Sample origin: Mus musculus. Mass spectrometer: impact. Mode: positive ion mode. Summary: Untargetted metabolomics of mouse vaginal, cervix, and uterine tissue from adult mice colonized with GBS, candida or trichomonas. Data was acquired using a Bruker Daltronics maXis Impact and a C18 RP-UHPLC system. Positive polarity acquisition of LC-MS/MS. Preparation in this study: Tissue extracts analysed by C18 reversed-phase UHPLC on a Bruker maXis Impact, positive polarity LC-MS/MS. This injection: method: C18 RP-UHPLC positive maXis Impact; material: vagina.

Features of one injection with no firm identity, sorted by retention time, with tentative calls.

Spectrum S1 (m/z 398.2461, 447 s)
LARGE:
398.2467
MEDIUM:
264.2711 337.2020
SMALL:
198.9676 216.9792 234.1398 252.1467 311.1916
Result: The ion is C26H33NNaO+. Another ion of the same compound would help confirm this.

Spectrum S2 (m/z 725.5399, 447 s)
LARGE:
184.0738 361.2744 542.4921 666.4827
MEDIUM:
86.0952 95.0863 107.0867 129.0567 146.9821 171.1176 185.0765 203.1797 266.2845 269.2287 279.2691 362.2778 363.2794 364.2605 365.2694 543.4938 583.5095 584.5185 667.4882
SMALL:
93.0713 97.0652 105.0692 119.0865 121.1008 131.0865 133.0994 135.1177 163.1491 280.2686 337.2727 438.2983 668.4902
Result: Fragments with one fitting formula: 171.1176 C13H15+, 95.0863 C7H11+.

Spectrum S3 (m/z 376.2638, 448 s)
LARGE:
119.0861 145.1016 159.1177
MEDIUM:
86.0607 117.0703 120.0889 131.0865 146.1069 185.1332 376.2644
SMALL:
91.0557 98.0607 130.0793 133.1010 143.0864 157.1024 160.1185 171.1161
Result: Tentative composition C26H34NO+.

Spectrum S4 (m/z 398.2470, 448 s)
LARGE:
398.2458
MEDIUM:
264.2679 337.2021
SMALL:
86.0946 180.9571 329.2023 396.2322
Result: Tentative composition C26H33NNaO+. Another ion of the same compound would help confirm this.

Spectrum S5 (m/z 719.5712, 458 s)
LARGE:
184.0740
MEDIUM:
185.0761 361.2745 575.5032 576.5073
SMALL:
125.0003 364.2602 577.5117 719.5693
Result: C39H80N2O7P+; most likely C39H79N2O7P as [M+H]+. No structure assigned.

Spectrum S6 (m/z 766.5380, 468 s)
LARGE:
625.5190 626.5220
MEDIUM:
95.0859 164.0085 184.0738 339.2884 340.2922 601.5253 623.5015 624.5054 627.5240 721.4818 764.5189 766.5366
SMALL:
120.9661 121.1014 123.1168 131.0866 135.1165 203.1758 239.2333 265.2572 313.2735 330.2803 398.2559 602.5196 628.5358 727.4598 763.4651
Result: Mass differences fit C2H8NO4P to 625.5190. The ion is C43H77NO8P+.

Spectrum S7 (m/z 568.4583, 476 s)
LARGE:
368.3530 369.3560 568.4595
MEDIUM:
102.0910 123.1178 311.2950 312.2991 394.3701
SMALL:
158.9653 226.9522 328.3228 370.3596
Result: Assigned ions: 368.3530 C23H46NO2+, 311.2950 C20H39O2+, 123.1178 C9H15+, 102.0910 C5H12NO+. C33H62NO6+; most likely C33H61NO6 as [M+H]+. No structure assigned.
Candidates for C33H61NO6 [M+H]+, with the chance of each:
CCCCCCCCCCCCCCCCCC(=O)OCCN1C(C)(C)CC(OC(=O)CCC(=O)O)CC1(C)C (in silico): 0.21
not listed: 0.79

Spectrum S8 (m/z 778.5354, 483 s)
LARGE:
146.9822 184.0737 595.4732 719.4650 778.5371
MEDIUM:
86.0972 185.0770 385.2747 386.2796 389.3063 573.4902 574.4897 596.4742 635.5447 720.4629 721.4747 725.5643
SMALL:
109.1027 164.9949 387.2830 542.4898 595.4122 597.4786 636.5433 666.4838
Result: Mass differences fit C3H9N to 719.4650. Fragments: 719.4650 C39H69NaO8P+, 146.9822 C2H5NaO4P+. Tentative composition C42H78NNaO8P+. Class: Glycerophospholipids.
